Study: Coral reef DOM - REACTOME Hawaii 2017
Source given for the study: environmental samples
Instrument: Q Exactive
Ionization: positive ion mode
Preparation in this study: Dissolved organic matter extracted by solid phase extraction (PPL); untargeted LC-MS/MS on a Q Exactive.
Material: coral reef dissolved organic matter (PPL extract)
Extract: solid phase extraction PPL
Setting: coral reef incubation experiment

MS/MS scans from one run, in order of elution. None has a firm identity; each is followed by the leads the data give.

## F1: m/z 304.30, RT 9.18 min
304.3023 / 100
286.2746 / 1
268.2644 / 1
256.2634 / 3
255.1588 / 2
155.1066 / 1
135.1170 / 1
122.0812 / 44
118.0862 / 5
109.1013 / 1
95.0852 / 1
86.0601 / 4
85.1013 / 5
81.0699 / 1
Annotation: Low-mass fragments fit 86.0601 C4H8NO+, 85.1013 C6H13+.

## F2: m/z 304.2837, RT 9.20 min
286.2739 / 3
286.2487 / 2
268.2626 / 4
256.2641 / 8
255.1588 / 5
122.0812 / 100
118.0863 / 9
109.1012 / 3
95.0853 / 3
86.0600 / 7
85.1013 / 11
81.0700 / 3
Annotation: Low-mass fragments fit 122.0812 C4H12NO3+, 118.0863 C5H12NO2+, 86.0600 C4H8NO+, 85.1013 C6H13+.

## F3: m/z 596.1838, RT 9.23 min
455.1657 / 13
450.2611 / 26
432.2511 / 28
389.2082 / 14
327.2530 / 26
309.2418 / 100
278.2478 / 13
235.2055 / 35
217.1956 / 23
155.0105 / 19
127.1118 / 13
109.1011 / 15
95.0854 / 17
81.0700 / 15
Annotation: Low-mass fragments fit 127.1118 C8H15O+, 109.1011 C8H13+, 95.0854 C7H11+, 81.0700 C6H9+.

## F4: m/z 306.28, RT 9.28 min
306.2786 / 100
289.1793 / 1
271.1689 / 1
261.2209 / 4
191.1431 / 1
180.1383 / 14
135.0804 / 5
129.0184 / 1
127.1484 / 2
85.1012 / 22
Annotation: Low-mass fragments fit 135.0804 C9H11O+, 127.1484 C9H19+, 85.1012 C6H13+.

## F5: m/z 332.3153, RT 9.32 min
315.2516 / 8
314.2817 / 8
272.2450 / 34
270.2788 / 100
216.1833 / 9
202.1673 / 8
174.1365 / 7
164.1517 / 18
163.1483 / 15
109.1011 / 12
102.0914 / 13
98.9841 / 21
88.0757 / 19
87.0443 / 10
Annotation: Low-mass fragments fit 109.1011 C8H13+, 102.0914 C5H12NO+, 88.0757 C4H10NO+, 87.0443 C4H7O2+.

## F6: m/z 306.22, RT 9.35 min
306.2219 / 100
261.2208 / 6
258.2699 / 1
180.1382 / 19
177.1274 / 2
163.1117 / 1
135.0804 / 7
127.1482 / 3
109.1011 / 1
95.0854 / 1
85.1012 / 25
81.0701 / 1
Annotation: Low-mass fragments fit 127.1482 C9H19+, 85.1012 C6H13+.

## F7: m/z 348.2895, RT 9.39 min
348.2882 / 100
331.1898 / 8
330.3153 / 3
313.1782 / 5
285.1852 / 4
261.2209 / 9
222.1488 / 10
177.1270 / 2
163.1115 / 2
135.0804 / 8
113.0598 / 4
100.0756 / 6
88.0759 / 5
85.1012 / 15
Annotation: Low-mass fragments fit 163.1115 C11H15O+, 135.0804 C9H11O+, 113.0598 C6H9O2+, 100.0756 C5H10NO+, 88.0759 C4H10NO+, 85.1012 C6H13+.

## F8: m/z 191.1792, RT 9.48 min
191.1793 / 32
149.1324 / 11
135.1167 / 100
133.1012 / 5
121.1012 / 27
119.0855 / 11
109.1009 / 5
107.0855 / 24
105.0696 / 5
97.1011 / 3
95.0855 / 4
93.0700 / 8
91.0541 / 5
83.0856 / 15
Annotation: Low-mass fragments fit 149.1324 C11H17+, 135.1167 C10H15+, 121.1012 C9H13+, 119.0855 C9H11+, 107.0855 C8H11+, 93.0700 C7H9+, 83.0856 C6H11+.

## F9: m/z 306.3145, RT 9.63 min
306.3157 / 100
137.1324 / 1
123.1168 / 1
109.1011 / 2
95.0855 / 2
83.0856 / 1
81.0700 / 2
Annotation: Low-mass fragments fit 137.1324 C10H17+, 123.1168 C9H15+, 109.1011 C8H13+, 95.0855 C7H11+, 83.0856 C6H11+, 81.0700 C6H9+.

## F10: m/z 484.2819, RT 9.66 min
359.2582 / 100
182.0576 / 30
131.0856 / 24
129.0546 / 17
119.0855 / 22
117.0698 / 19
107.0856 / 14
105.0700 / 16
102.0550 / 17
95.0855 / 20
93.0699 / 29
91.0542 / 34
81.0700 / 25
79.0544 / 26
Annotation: Low-mass fragments fit 131.0856 C10H11+, 129.0546 C6H9O3+, 119.0855 C9H11+, 117.0698 C9H9+, 107.0856 C8H11+, 105.0700 C8H9+, 102.0550 C4H8NO2+, 95.0855 C7H11+, 93.0699 C7H9+, 91.0542 C7H7+, 81.0700 C6H9+, 79.0544 C6H7+. Commonly read as 91.0542 (benzyl or tropylium), though other structures fit.

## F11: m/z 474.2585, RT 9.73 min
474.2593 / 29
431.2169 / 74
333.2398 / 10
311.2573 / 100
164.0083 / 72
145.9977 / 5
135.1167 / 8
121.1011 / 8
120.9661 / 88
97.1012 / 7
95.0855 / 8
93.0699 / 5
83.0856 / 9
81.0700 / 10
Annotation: Low-mass fragments fit 135.1167 C10H15+, 121.1011 C9H13+, 97.1012 C7H13+, 95.0855 C7H11+, 83.0856 C6H11+, 81.0700 C6H9+.

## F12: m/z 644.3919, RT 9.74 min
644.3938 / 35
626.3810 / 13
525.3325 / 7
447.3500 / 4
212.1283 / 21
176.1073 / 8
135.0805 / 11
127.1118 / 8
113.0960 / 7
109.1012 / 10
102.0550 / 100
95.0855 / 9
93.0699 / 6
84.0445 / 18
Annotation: Low-mass fragments fit 135.0805 C9H11O+, 127.1118 C8H15O+, 113.0960 C7H13O+, 109.1012 C8H13+, 102.0550 C4H8NO2+, 95.0855 C7H11+, 93.0699 C7H9+, 84.0445 C4H6NO+. Commonly read as 84.0445 (glutamate or glutamine fragment), though other structures fit.

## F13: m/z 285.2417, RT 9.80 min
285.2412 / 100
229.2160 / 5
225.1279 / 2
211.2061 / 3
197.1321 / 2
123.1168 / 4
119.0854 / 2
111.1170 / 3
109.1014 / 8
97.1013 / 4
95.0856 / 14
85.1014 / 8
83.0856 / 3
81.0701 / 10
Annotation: Low-mass fragments fit 123.1168 C9H15+, 111.1170 C8H15+, 109.1014 C8H13+, 97.1013 C7H13+, 95.0856 C7H11+, 85.1014 C6H13+, 83.0856 C6H11+, 81.0701 C6H9+.

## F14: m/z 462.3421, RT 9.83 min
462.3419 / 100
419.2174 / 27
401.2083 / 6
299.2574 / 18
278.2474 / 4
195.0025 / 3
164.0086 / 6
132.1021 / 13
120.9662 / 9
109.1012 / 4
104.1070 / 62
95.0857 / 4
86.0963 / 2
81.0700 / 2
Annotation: Low-mass fragments fit 132.1021 C6H14NO2+, 109.1012 C8H13+, 104.1070 C5H14NO+, 95.0857 C7H11+. Commonly read as 104.1070 (choline), though other structures fit.

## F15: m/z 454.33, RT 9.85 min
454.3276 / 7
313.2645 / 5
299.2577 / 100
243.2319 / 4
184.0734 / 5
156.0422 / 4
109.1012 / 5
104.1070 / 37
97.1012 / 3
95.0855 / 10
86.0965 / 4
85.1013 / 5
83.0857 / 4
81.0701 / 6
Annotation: Low-mass fragments fit 104.1070 C5H14NO+, 95.0855 C7H11+, 81.0701 C6H9+. Commonly read as 104.1070 (choline), though other structures fit.

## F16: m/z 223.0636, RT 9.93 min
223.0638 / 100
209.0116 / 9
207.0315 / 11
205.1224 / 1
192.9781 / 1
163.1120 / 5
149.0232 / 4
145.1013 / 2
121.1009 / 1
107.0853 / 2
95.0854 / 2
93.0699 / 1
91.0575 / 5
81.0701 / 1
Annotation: Low-mass fragments fit 107.0853 C8H11+, 95.0854 C7H11+, 93.0699 C7H9+, 81.0701 C6H9+.

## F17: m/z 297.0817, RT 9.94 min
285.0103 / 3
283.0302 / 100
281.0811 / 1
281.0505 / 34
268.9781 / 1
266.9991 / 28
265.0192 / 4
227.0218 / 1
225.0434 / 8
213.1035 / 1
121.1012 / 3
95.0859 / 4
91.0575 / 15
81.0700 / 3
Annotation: Reads as iron adduct ion (FeC10H25O4S+).

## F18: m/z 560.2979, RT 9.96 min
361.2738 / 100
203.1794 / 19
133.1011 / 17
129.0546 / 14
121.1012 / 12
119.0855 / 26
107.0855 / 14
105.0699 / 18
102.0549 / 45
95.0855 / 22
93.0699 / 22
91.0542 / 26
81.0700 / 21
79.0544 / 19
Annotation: Low-mass fragments fit 133.1011 C10H13+, 129.0546 C6H9O3+, 121.1012 C9H13+, 119.0855 C9H11+, 107.0855 C8H11+, 105.0699 C8H9+, 102.0549 C4H8NO2+, 95.0855 C7H11+, 93.0699 C7H9+, 91.0542 C7H7+, 81.0700 C6H9+, 79.0544 C6H7+. Commonly read as 91.0542 (benzyl or tropylium), though other structures fit.

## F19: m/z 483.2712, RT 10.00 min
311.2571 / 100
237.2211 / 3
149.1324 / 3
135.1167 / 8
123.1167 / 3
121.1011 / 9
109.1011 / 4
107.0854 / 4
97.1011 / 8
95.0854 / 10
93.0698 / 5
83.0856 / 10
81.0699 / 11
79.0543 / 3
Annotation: Low-mass fragments fit 135.1167 C10H15+, 121.1011 C9H13+, 97.1011 C7H13+, 95.0854 C7H11+, 83.0856 C6H11+, 81.0699 C6H9+.

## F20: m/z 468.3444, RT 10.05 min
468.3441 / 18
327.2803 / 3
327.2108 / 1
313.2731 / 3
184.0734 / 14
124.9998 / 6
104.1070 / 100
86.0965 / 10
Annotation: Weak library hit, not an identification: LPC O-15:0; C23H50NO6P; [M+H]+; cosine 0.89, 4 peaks. Low-mass fragments fit 104.1070 C5H14NO+, 86.0965 C5H12N+. Commonly read as 104.1070 (choline), though other structures fit.

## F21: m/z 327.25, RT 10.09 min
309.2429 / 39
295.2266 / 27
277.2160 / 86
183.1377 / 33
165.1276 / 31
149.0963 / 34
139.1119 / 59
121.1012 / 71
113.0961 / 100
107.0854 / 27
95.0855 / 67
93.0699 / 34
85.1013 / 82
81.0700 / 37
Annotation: Low-mass fragments fit 121.1012 C9H13+, 113.0961 C7H13O+, 107.0854 C8H11+, 95.0855 C7H11+, 93.0699 C7H9+, 85.1013 C6H13+, 81.0700 C6H9+.

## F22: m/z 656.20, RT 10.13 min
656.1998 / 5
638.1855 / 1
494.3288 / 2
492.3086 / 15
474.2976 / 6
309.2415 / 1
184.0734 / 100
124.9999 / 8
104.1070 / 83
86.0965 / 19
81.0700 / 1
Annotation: Low-mass fragments fit 104.1070 C5H14NO+, 86.0965 C5H12N+. Commonly read as 104.1070 (choline), though other structures fit.

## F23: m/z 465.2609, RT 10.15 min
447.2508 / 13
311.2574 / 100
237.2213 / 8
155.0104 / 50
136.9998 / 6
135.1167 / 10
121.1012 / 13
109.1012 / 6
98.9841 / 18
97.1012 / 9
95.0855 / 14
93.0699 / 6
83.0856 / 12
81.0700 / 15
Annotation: Low-mass fragments fit 135.1167 C10H15+, 121.1012 C9H13+, 109.1012 C8H13+, 97.1012 C7H13+, 95.0855 C7H11+, 93.0699 C7H9+, 83.0856 C6H11+, 81.0700 C6H9+.

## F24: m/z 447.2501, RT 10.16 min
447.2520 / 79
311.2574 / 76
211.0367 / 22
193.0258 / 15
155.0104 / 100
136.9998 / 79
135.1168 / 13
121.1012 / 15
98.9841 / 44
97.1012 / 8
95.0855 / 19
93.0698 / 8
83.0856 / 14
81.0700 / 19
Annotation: Low-mass fragments fit 135.1168 C10H15+, 121.1012 C9H13+, 97.1012 C7H13+, 95.0855 C7H11+, 93.0698 C7H9+, 83.0856 C6H11+, 81.0700 C6H9+.

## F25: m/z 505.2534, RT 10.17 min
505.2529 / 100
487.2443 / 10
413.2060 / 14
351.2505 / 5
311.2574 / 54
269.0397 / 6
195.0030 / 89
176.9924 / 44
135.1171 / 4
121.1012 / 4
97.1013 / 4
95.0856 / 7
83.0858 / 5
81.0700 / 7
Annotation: Low-mass fragments fit 95.0856 C7H11+, 83.0858 C6H11+, 81.0700 C6H9+.

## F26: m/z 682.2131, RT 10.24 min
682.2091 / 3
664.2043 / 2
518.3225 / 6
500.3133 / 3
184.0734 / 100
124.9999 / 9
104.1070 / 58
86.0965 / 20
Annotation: Low-mass fragments fit 104.1070 C5H14NO+, 86.0965 C5H12N+. Commonly read as 104.1070 (choline), though other structures fit.

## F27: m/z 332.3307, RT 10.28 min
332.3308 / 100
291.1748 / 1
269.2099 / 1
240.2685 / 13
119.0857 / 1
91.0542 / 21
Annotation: Low-mass fragments fit 91.0542 C7H7+. Commonly read as 91.0542 (benzyl or tropylium), though other structures fit.

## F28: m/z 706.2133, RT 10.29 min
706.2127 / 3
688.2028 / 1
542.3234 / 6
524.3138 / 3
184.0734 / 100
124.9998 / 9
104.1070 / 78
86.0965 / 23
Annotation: Low-mass fragments fit 104.1070 C5H14NO+, 86.0965 C5H12N+. Commonly read as 104.1070 (choline), though other structures fit.

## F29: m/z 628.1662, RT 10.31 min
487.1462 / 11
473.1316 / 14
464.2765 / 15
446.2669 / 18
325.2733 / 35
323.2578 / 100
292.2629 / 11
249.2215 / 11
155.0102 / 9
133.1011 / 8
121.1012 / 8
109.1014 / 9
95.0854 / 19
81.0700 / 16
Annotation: Low-mass fragments fit 133.1011 C10H13+, 121.1012 C9H13+, 109.1014 C8H13+, 95.0854 C7H11+, 81.0700 C6H9+.
